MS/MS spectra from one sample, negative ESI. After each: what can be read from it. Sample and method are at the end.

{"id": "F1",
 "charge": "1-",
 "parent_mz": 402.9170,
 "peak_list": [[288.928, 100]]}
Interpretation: Reads as inorganic or metal-containing ion. This scan alone may not settle the call. Confidence 0.78. RT 604 s. Energy setting: 35.

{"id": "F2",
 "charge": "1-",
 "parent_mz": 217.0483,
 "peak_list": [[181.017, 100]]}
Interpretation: Best ion formula, uncertain: C6H14ClO6-. This scan alone may not settle the call. Some main peaks are unassigned, so the spectrum may be mixed. RT 733 s. Energy setting: 35.

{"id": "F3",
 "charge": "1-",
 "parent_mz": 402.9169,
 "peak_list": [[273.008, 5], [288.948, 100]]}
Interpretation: Reads as inorganic or metal-containing ion. This scan alone may not settle the call. Confidence 0.78. RT 608 s. Energy setting: 35.

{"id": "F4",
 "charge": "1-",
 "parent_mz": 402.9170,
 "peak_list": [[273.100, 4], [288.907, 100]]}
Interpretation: Reads as inorganic or metal-containing ion. This scan alone may not settle the call. Confidence 0.78. RT 584 s. Energy setting: 35.

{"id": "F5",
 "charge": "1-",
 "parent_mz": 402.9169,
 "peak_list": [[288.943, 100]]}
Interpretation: Reads as inorganic or metal-containing ion. This scan alone may not settle the call. Confidence 0.78. RT 606 s. Energy setting: 35.

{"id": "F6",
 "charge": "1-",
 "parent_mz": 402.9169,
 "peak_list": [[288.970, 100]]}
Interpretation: Reads as inorganic or metal-containing ion. This scan alone may not settle the call. Confidence 0.78. RT 582 s. Energy setting: 35.

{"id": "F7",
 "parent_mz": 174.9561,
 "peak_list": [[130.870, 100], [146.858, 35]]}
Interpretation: Reads as inorganic or metal-containing ion. This scan alone may not settle the call. Confidence 0.78. RT 627 s. Energy setting: 35.

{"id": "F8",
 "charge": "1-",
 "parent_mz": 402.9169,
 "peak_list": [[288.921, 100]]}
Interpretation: Reads as inorganic or metal-containing ion. This scan alone may not settle the call. Confidence 0.78. RT 580 s. Energy setting: 35.

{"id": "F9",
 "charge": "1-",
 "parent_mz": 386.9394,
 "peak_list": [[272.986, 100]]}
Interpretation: Reads as inorganic or metal-containing ion. This scan alone may not settle the call. Confidence 0.78. RT 566 s. Energy setting: 35.

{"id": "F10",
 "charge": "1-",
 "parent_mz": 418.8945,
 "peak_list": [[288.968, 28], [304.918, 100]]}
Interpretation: Reads as inorganic or metal-containing ion. Confidence 0.65. RT 608 s. Energy setting: 35.

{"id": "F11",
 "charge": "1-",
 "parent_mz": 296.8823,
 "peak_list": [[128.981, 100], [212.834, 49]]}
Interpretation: Reads as inorganic or metal-containing ion. This scan alone may not settle the call. Confidence 0.78. RT 668 s. Energy setting: 35.

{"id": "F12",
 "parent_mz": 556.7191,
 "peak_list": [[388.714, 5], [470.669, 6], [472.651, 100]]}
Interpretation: Reads as inorganic or metal-containing ion. This scan alone may not settle the call. Confidence 0.78. RT 661 s. Energy setting: 35.

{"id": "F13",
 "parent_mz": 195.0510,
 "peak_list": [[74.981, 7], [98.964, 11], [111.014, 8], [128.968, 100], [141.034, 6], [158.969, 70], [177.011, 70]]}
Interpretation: Composition C6H11O7-; not identified further. This scan alone may not settle the call. Some main peaks are unassigned, so the spectrum may be mixed. The spectrum may be mixed. RT 747 s. Energy setting: 35.

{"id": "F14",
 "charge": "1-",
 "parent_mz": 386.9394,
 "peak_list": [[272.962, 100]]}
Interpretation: Reads as inorganic or metal-containing ion. This scan alone may not settle the call. Confidence 0.78. RT 564 s. Energy setting: 35.

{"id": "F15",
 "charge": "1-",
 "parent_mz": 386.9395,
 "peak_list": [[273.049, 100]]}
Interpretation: Reads as inorganic or metal-containing ion. This scan alone may not settle the call. Confidence 0.78. RT 591 s. Energy setting: 35.

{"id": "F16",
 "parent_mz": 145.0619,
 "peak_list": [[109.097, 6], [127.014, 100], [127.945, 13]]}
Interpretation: Best ion formula, uncertain: C5H9N2O3-. Some main peaks are unassigned, so the spectrum may be mixed. RT 708 s. Energy setting: 35.

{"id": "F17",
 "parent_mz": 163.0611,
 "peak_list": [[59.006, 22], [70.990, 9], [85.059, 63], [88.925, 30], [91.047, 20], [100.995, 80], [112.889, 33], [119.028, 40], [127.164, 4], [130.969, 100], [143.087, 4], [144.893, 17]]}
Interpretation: Best ion formula, uncertain: C6H11O5-. Some main peaks are unassigned, so the spectrum may be mixed. RT 539 s. Energy setting: 35.

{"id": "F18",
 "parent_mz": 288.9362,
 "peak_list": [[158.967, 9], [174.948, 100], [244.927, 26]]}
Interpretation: Reads as inorganic or metal-containing ion. Confidence 0.65. RT 629 s. Energy setting: 35.

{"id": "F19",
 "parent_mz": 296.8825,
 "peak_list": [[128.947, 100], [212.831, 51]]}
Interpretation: Reads as inorganic or metal-containing ion. Confidence 0.80. RT 639 s. Energy setting: 35.

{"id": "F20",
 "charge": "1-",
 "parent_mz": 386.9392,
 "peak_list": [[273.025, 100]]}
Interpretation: Reads as inorganic or metal-containing ion. This scan alone may not settle the call. Confidence 0.78. RT 615 s. Energy setting: 35.

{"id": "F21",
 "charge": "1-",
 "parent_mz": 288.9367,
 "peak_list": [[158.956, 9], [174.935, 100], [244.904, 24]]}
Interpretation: Reads as inorganic or metal-containing ion. Confidence 0.65. RT 584 s. Energy setting: 35.

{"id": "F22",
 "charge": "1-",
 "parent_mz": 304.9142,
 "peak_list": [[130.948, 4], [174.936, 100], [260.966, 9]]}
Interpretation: Reads as inorganic or metal-containing ion. Confidence 0.65. RT 579 s. Energy setting: 35.

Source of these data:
Listed for the study as a whole: Petroselinum crispum, blank sample
Acquired on: LTQ-FT (Thermo Fisher Scientific)
Sample metadata: organism: Petroselinum crispum; tissue: shoot; treatment: greenhouse grown, 34S labeled
Study: LC-MS analysis of parsley
